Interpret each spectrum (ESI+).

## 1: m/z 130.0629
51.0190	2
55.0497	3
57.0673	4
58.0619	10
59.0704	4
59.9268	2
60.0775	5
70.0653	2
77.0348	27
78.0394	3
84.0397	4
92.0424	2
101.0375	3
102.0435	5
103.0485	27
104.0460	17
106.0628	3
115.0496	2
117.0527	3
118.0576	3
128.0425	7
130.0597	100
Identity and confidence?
No formula scored well. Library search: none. RT = 1.0 min

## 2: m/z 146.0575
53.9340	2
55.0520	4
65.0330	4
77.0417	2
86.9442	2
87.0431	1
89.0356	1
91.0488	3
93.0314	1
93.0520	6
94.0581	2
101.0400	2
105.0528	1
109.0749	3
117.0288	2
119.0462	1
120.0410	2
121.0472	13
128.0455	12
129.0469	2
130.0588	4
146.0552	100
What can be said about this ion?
Low-mass fragments fit 105.0528 C4H9O3+, 87.0431 C4H7O2+. No formula scored well. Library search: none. RT = 1.1 min

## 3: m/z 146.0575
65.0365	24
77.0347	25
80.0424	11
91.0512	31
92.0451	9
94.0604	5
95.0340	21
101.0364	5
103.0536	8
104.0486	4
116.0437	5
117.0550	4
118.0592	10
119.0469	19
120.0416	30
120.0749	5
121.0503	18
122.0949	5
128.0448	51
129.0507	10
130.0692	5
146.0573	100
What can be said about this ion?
C7H9NNaO+; most likely C7H9NO as [M+Na]+. No structure assigned. A better scan would help confirm this. RT = 1.1 min.
Assigned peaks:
  104.0486 C7H6N+
  119.0469 C6H8NaO+
  120.0416 C5H7NNaO+
  146.0573 C7H9NNaO+ (precursor)
Candidates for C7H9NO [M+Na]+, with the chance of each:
  2-Acetyl-1-methylpyrrole, CC(=O)c1cccn1C 7%
  o-Anisidine, COc1ccccc1N 4%
  4-Ethyl-1H-pyrrole-2-carbaldehyde, CCc1c[nH]c(C=O)c1 3%
  something else 86%

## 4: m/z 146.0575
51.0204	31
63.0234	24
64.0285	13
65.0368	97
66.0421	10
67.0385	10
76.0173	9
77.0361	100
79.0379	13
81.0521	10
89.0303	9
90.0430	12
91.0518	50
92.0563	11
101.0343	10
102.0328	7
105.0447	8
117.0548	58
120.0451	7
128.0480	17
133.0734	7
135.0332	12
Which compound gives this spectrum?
C7H9NNaO+; most likely C7H9NO as [M+Na]+. No structure assigned. A better scan would help confirm this. RT = 1.1 min.
Assigned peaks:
  63.0234 C5H3+
  128.0480 C7H7NNa+
Candidates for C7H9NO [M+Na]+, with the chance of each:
  2-Acetyl-1-methylpyrrole, CC(=O)c1cccn1C 7%
  o-Anisidine, COc1ccccc1N 4%
  4-Ethyl-1H-pyrrole-2-carbaldehyde, CCc1c[nH]c(C=O)c1 3%
  something else 86%

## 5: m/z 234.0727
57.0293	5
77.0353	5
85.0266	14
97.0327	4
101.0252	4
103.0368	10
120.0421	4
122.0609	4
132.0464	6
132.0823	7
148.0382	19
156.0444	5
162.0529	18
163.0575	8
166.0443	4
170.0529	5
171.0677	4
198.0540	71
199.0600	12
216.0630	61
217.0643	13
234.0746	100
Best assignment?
Tentative composition C12H12NO4+. RT = 1.1 min.
Assigned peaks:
  85.0266 C4H5O2+
  122.0609 C7H8NO+
  148.0382 C8H6NO2+
  156.0444 C10H6NO+
  162.0529 C9H8NO2+
  198.0540 C12H8NO2+
  216.0630 C12H10NO3+
  234.0746 C12H12NO4+ (precursor)

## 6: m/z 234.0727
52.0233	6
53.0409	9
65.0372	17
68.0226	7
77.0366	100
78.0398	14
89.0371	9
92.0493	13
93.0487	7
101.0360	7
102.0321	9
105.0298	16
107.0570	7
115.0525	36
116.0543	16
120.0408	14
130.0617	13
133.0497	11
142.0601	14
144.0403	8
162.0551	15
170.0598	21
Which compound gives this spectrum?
Tentative composition C12H12NO4+. A better scan would help confirm this. Some main peaks are unassigned, so the spectrum may be mixed. RT = 1.1 min

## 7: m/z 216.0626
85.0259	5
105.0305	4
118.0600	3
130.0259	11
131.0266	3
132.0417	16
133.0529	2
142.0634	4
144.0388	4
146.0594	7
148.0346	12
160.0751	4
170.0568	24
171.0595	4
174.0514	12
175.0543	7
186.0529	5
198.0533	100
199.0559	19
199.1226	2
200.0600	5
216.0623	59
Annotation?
Neutral losses: H2O to 198.0533, C2H2O to 174.0514, CH2O2 to 170.0568. Candidate ion formulas, none certain: C5H15NO6P+ (score 0.58, explains 58%); C10H11NNaO3+ (score 0.18, explains 66%). If right, neutral C5H14NO6P, [M+H]+. If C5H15NO6P+: fragments: 198.0533 C5H13NO5P+, 186.0529 C4H13NO5P+, 174.0514 C3H13NO5P+, 170.0568 C4H13NO4P+, 130.0259 CH9NO4P+. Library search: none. RT = 1.1 min

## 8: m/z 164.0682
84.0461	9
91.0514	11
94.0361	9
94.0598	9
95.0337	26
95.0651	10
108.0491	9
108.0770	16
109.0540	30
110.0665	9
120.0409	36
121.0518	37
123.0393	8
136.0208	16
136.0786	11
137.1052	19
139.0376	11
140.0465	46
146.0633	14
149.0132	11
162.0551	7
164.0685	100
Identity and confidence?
The ion is C9H10NO2+. A better scan would help confirm this. RT = 1.1 min

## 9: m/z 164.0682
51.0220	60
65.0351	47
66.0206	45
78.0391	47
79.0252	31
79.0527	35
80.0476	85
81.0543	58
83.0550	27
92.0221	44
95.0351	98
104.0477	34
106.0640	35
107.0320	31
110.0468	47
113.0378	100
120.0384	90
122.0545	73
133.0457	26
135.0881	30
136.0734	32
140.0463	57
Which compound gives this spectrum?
Tentative composition C9H10NO2+. A better scan would help confirm this. Some main peaks are unassigned, so the spectrum may be mixed. RT = 1.1 min

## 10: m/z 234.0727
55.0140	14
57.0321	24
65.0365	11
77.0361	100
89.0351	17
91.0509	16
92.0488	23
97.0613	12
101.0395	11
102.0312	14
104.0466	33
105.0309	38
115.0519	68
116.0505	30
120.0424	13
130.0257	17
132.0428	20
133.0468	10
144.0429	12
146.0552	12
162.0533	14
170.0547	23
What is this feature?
Tentative composition C10H13NNaO4+. RT = 1.2 min.
Assigned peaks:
  55.0140 CH4NaO+
  57.0321 C3H5O+
  92.0488 C6H6N+
  97.0613 C4H10NaO+
  101.0395 C8H5+
  102.0312 C5H5NNa+
  104.0466 C5H7NNa+
  105.0309 C5H6NaO+
  116.0505 C8H6N+
  130.0257 C6H5NNaO+

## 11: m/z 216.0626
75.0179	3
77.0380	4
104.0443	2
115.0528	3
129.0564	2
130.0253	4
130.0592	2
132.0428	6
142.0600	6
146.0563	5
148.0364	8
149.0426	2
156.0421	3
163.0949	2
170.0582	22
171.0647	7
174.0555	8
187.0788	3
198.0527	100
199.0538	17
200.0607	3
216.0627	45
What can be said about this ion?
C12H10NO3+; most likely C12H9NO3 as [M+H]+. No structure assigned. A better scan would help confirm this. RT = 1.2 min.
Assigned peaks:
  77.0380 C6H5+
  132.0428 C8H6NO+
  170.0582 C11H8NO+
  174.0555 C10H8NO2+
  198.0527 C12H8NO2+
  216.0627 C12H10NO3+ (precursor)

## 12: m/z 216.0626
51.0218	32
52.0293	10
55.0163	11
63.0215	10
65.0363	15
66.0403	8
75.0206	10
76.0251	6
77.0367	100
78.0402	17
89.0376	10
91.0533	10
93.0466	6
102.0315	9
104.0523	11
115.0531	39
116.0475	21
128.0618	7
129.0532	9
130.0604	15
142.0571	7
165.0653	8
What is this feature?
C12H10NO3+; most likely C12H9NO3 as [M+H]+. No structure assigned. RT = 1.2 min.
Assigned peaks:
  51.0218 C4H3+
  55.0163 C3H3O+
  63.0215 C5H3+
  77.0367 C6H5+
  89.0376 C7H5+
  91.0533 C7H7+
  115.0531 C9H7+
  116.0475 C8H6N+

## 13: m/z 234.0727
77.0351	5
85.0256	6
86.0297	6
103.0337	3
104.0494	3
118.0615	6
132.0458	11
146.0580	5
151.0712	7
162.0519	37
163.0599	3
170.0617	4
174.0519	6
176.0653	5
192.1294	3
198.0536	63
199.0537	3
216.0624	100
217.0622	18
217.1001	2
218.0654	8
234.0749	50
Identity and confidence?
The ion is C12H12NO4+. A better scan would help confirm this. RT = 1.2 min

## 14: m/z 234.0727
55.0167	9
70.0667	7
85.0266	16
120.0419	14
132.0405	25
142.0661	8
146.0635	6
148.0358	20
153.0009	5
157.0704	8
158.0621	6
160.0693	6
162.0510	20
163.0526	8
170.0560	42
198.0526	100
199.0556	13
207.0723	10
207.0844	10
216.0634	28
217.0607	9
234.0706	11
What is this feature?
Tentative composition C10H13NNaO4+. RT = 1.2 min.
Assigned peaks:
  120.0419 C5H7NNaO+
  132.0405 C6H7NNaO+
  142.0661 C10H8N+
  148.0358 C6H7NNaO2+
  162.0510 C7H9NNaO2+
  170.0560 C9H9NNaO+
  216.0634 C10H11NNaO3+
  234.0706 C10H13NNaO4+ (precursor)

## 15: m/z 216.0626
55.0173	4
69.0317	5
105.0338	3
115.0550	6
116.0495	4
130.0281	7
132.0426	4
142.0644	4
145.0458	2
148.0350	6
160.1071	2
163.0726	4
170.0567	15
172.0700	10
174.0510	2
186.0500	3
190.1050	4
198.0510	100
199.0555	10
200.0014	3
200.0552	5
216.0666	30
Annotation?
The ion is C12H10NO3+. A better scan would help confirm this. RT = 1.2 min

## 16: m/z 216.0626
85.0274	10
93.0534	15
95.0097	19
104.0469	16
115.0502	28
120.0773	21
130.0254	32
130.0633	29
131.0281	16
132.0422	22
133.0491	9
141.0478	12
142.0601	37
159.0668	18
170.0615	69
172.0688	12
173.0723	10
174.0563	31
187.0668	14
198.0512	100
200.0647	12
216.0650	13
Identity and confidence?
The ion is C12H10NO3+. A better scan would help confirm this. RT = 1.2 min

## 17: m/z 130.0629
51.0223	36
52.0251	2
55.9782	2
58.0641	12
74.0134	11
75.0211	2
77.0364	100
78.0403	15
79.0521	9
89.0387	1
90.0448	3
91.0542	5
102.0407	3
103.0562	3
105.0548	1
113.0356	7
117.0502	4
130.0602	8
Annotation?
Low-mass fragments fit 91.0542 C7H7+. No formula scored well. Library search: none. RT = 1.2 min

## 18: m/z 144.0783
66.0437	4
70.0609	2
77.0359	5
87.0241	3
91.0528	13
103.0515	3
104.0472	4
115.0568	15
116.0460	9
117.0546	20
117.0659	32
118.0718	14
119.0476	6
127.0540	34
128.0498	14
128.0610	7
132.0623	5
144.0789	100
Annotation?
No formula scored well. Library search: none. RT = 1.2 min

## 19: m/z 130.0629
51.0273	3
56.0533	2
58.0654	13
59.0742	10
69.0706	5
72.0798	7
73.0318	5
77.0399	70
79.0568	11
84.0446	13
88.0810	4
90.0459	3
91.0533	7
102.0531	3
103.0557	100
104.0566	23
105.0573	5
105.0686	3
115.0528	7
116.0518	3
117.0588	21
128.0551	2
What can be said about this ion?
Low-mass fragments fit 84.0446 C4H6NO+, 58.0654 C3H8N+. No formula scored well. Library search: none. RT = 1.2 min

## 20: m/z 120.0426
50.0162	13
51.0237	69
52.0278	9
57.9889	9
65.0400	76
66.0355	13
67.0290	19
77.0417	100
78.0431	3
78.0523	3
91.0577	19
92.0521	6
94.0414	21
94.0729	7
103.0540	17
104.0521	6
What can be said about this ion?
The ion is C7H6NO+. A better scan would help confirm this. RT = 1.3 min.
Assigned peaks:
  51.0237 C4H3+
  65.0400 C5H5+

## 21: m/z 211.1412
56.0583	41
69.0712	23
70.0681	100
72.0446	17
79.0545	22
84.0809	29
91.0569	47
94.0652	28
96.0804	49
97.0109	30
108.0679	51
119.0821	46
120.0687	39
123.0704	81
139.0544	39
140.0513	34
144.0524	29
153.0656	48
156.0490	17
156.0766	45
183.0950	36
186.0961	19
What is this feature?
Tentative composition C11H19N2O2+. A better scan would help confirm this. Some main peaks are unassigned, so the spectrum may be mixed. RT = 1.3 min

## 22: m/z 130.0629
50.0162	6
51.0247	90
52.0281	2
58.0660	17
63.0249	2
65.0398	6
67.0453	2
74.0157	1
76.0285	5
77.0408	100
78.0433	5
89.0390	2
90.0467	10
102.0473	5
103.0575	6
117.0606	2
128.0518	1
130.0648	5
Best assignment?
Low-mass fragments fit 65.0398 C5H5+, 58.0660 C3H8N+. No formula scored well. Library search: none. RT = 1.3 min

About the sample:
Organism: Antarctic bacteria
MS platform: Agilent QTOF
Treatment: untreated control
Medium: ISP2
Title: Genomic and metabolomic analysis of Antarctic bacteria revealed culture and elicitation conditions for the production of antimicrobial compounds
